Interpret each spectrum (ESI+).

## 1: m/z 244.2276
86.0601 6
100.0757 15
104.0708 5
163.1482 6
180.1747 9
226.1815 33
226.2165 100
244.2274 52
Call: Ion C14H30NO2+, likely [M+H]+ of C14H29NO2; structure open. Elutes at 7.6 min.
Peaks:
  244.2274 C14H30NO2+ precursor
  226.2165 C14H28NO+ loss of H2O
  180.1747 C12H22N+ loss of C2H8O2
  163.1482 C12H19+ loss of C2H11NO2
  104.0708 C4H10NO2+ loss of C10H20
  100.0757 C5H10NO+ loss of C9H20O
  86.0601 C4H8NO+ loss of C10H22O

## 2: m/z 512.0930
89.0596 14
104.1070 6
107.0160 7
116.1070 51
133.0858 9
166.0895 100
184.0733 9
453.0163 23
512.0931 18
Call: Small ions: 133.0858 C6H13O3+, 116.1070 C6H14NO+, 104.1070 C5H14NO+, 89.0596 C4H9O2+. No confident formula. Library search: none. Elutes at 7.6 min.

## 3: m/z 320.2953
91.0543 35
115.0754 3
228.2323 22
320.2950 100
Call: Ion C21H38NO+, likely [M]+ of C21H38NO; structure open. Elutes at 7.7 min.
Ranked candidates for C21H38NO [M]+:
  30% benzyl-(12-hydroxydodecyl)-dimethylazanium, C[N+](C)(CCCCCCCCCCCCO)Cc1ccccc1
  12% benzyl-(2-hydroxydodecyl)-dimethylazanium, CCCCCCCCCCC(O)C[N+](C)(C)Cc1ccccc1
  10% benzyl-(11-hydroxydodecyl)-dimethylazanium, CC(O)CCCCCCCCCC[N+](C)(C)Cc1ccccc1
  48% something else
Peaks:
  320.2950 C21H38NO+ precursor
  228.2323 C14H30NO+ loss of C7H8
  91.0543 C7H7+

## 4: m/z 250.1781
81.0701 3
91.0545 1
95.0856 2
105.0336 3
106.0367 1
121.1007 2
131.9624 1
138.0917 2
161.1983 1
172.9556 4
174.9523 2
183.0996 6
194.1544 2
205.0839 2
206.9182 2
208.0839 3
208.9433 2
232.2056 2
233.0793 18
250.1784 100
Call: Ion formula C13H25NNaO2+; adduct and structure open. Another ion of the same compound would help confirm this. Elutes at 7.7 min.

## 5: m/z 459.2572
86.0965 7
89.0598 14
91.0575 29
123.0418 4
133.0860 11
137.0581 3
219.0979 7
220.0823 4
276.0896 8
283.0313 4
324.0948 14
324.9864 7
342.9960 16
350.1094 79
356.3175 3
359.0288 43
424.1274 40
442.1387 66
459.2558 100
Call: Small ions: 133.0860 C6H13O3+, 89.0598 C4H9O2+, 86.0965 C5H12N+. Commonly read as 89.0598 (polyethylene glycol unit), though other structures fit. No confident formula. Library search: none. Elutes at 7.7 min.

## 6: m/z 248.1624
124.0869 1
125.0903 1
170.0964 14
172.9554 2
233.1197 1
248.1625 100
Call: Ion formula C13H23NNaO2+; adduct and structure open. Another ion of the same compound would help confirm this. Elutes at 7.7 min.

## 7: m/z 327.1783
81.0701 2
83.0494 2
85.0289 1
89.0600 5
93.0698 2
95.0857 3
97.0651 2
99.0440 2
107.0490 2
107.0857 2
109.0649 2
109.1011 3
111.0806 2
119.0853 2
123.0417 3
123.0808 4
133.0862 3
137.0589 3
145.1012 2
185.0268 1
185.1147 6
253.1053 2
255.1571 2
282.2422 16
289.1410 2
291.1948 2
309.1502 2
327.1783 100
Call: Small ions: 145.1012 C11H13+, 133.0862 C6H13O3+, 123.0808 C8H11O+, 119.0853 C9H11+, 111.0806 C7H11O+, 109.1011 C8H13+, 109.0649 C7H9O+, 107.0857 C8H11+, 107.0490 C7H7O+, 99.0440 C5H7O2+, 97.0651 C6H9O+, 95.0857 C7H11+, 93.0698 C7H9+, 89.0600 C4H9O2+, 85.0289 C4H5O2+, 83.0494 C5H7O+, 81.0701 C6H9+. Commonly read as 133.0862 (polyethylene glycol unit), 89.0600 (polyethylene glycol unit), though other structures fit. No confident formula. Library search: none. Elutes at 7.7 min.

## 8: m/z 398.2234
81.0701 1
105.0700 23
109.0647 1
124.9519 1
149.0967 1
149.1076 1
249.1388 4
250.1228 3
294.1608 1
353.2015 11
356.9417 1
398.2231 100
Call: Ion formula probably C26H28N3O+. Elutes at 7.7 min.
Peaks:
  398.2231 C26H28N3O+ precursor
  353.2015 C25H25N2+ loss of CH3NO
  294.1608 C18H20N3O+ loss of C8H8
  250.1228 C17H16NO+ loss of C9H12N2
  249.1388 C17H17N2+ loss of C9H11NO
  149.1076 C9H13N2+
  149.0967 C10H13O+
  109.0647 C7H9O+
  105.0700 C8H9+
  81.0701 C6H9+

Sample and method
Instrument: Q Exactive
This injection: run type: blank
Dataset: DOM - Patagonia Fjord
